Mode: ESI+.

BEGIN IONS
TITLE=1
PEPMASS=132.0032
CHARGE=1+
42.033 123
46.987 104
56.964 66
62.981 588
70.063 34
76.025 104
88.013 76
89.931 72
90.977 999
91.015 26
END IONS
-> Reads as inorganic or metal-containing ion. RT 501 s.

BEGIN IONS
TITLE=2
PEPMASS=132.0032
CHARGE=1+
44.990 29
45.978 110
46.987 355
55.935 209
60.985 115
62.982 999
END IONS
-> Reads as inorganic or metal-containing ion. RT 501 s.

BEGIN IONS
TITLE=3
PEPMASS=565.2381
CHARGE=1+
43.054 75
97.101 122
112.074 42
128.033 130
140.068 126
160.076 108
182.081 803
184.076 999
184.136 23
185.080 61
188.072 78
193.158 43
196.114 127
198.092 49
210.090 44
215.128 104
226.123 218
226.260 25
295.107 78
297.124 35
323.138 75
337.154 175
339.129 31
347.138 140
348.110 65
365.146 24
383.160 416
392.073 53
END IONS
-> Small ions: 97.101 C7H13+, 43.054 C3H7+. No formula scored well. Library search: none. RT 501 s.

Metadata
Organism or sample type: Aspergillus section Flavi
Instrument: Agilent Quadrupole Time-of-Flight LC/MS
Preparation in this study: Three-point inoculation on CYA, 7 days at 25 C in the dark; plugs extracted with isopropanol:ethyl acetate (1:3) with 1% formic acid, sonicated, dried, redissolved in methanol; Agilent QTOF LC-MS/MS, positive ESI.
This injection: time: 7 days; medium: Czapek yeast agar (CYA); extract: isopropanol:ethyl acetate (1:3) with 1% formic acid; material: agar culture plugs
Project: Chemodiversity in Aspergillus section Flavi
